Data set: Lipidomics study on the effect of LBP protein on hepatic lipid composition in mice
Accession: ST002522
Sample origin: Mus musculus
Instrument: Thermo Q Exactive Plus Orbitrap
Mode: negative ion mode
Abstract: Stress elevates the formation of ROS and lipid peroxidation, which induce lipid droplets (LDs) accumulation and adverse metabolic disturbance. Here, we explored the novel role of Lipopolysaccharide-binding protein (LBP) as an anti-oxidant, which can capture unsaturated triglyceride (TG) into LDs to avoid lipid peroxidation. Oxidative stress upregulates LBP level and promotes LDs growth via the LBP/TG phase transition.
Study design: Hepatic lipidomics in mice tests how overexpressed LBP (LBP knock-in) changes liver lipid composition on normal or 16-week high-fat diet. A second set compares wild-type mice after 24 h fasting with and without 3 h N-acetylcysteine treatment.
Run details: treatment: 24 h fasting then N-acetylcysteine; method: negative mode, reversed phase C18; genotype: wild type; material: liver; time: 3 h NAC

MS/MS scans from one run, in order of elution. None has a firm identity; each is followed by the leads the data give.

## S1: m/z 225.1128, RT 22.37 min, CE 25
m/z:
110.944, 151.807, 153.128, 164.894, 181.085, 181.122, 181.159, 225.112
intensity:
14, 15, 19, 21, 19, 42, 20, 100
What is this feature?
Ion formula probably C12H17O4-. The spectrum may be mixed.

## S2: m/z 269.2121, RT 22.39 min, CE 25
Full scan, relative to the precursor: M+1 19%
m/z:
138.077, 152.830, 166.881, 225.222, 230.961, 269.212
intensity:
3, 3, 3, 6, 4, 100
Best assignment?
Composition C16H29O3-; not identified further. This scan alone may not settle the call.

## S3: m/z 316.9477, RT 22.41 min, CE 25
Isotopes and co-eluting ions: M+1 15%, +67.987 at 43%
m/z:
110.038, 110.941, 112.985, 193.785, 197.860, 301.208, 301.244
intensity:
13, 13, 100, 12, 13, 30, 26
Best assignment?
Reads as inorganic or metal-containing ion. This scan alone may not settle the call. Confidence 0.78.

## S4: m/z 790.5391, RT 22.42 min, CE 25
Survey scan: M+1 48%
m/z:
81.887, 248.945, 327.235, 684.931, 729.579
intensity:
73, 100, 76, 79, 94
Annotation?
Composition C45H77NO8P-; not identified further. This scan alone may not settle the call. Some main peaks are unassigned, so the spectrum may be mixed.

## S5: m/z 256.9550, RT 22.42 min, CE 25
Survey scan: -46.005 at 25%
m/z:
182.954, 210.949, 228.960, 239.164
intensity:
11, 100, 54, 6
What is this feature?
Reads as inorganic or metal-containing ion. Confidence 0.80.

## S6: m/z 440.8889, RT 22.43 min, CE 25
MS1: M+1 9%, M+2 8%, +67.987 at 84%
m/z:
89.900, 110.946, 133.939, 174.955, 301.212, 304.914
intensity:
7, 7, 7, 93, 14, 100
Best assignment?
Reads as inorganic or metal-containing ion. This scan alone may not settle the call. Confidence 0.78.

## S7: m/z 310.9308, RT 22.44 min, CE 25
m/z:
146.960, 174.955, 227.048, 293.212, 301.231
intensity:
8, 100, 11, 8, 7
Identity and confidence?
Reads as inorganic or metal-containing ion. Confidence 0.80. The spectrum may be mixed.

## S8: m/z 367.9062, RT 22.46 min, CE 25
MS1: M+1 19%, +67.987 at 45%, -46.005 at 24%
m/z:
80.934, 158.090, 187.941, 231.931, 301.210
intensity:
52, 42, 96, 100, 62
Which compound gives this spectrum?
Reads as inorganic or metal-containing ion. Confidence 0.65.

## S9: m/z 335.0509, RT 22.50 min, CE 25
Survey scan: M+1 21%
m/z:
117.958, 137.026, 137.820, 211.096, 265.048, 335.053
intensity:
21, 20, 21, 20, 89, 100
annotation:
-, -, -, -, C14H8F3O2- (loss of CHF3), precursor
What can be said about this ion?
Ion formula probably C15H9F6O2-. Confidence 0.52.
Candidates for C15H10F6O2 [M-H]-, with the chance of each: Bisphenol AF, Oc1ccc(C(c2ccc(O)cc2)(C(F)(F)F)C(F)(F)F)cc1, p=48%; something else, p=52%

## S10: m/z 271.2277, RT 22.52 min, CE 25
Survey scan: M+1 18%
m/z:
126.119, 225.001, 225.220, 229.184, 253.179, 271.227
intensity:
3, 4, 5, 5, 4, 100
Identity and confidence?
Composition C16H31O3-; not identified further. This scan alone may not settle the call.

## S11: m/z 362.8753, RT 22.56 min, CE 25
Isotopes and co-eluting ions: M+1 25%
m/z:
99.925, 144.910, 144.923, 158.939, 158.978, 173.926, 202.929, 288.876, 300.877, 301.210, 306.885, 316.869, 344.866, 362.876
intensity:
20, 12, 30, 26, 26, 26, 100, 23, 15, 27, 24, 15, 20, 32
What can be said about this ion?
Reads as inorganic or metal-containing ion. Confidence 0.80.

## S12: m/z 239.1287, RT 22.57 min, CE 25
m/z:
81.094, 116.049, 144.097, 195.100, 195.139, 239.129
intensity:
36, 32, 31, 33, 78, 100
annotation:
-, -, -, -, C12H19O2- (loss of CO2), precursor
Best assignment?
Ion formula probably C13H19O4-. Confidence 0.50. The spectrum may be mixed.

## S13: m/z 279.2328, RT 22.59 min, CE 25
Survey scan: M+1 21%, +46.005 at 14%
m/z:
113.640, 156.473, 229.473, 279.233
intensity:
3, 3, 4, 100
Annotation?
Composition C18H31O2-; not identified further. Possibly formed in the source.

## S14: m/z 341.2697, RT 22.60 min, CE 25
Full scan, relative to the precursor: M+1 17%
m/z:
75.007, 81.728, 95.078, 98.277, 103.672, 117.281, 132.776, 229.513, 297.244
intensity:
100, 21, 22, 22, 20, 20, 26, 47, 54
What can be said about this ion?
Ion formula probably C20H37O4-. Some main peaks are unassigned, so the spectrum may be mixed.

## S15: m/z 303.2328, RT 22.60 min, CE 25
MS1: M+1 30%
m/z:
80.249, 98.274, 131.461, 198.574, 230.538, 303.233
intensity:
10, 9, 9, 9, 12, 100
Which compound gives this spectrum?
Composition C20H31O2-; not identified further. This scan alone may not settle the call.
